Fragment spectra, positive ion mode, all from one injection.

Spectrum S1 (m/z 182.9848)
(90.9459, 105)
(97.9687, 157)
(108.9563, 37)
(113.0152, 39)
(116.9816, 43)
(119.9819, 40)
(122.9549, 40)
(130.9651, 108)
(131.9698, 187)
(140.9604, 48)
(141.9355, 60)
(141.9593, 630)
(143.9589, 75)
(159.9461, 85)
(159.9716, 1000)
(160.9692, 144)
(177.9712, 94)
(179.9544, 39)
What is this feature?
Reads as inorganic or metal-containing ion. Confidence 0.80. It comes off at 9.8 min.

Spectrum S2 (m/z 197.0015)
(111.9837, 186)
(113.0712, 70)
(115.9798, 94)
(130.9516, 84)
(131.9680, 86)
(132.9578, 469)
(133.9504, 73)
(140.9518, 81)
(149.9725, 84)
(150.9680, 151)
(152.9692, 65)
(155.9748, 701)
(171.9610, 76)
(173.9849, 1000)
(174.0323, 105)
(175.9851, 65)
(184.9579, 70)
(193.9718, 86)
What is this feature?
Reads as inorganic or metal-containing ion. Confidence 0.80. It comes off at 10.0 min.

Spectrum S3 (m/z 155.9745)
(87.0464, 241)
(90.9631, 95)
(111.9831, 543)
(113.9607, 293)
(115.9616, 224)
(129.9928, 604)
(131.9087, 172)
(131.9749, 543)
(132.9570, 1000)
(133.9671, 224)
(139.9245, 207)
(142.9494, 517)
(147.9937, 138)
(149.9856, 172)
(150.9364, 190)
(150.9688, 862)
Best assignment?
Reads as inorganic or metal-containing ion. Confidence 0.80. It comes off at 10.1 min.

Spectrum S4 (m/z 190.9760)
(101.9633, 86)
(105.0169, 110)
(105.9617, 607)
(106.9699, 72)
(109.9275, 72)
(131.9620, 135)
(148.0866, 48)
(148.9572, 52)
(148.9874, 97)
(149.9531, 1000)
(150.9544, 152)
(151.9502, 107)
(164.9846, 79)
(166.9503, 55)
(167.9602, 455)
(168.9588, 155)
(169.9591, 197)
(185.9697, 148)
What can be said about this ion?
Reads as inorganic or metal-containing ion. Confidence 0.80. It comes off at 10.2 min.

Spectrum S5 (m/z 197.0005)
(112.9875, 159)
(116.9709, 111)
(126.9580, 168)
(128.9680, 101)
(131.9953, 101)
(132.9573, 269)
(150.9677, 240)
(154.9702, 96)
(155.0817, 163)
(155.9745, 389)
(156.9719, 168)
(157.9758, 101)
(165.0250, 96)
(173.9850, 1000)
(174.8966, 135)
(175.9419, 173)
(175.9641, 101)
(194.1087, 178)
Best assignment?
Reads as inorganic or metal-containing ion. This scan alone may not settle the call. Confidence 0.78. It comes off at 10.5 min.

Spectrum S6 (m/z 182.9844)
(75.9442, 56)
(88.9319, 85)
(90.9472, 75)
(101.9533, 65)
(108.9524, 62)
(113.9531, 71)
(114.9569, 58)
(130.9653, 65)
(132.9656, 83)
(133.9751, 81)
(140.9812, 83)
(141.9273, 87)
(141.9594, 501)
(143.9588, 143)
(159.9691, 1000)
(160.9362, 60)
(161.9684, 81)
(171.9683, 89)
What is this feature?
Reads as inorganic or metal-containing ion. This scan alone may not settle the call. Confidence 0.78. It comes off at 10.6 min.

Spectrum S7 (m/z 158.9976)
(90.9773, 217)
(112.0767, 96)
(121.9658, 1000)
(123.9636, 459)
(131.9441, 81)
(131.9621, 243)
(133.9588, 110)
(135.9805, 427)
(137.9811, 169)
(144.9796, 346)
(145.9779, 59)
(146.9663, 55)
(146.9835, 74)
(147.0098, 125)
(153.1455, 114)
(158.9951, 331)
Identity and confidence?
Reads as inorganic or metal-containing ion. Confidence 0.80. It comes off at 12.3 min.

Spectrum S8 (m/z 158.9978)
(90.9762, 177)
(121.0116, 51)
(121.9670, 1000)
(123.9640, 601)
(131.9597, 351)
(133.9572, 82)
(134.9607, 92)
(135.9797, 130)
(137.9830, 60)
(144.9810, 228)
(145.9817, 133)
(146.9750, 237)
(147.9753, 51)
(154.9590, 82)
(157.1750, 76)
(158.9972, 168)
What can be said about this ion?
Reads as inorganic or metal-containing ion. Confidence 0.80. It comes off at 12.9 min.

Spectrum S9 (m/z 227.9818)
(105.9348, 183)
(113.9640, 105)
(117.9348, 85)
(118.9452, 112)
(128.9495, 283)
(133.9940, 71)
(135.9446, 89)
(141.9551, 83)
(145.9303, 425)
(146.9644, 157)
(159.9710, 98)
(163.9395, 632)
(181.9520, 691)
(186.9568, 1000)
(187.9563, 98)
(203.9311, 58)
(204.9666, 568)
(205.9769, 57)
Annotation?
Reads as inorganic or metal-containing ion. This scan alone may not settle the call. Confidence 0.78. It comes off at 14.9 min.

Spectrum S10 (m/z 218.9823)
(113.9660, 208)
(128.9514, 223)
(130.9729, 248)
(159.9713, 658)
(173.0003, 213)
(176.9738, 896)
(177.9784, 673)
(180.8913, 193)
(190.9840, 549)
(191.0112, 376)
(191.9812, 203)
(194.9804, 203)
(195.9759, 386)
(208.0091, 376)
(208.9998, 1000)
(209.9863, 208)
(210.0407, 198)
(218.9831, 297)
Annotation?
Best ion formula, uncertain: C9H5ClNaO3+. This ion alone may not settle the call. Much of the strong signal is not assigned to this ion. It comes off at 14.9 min.

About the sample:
Instrument: maXis 4G
Run type: blank
Project: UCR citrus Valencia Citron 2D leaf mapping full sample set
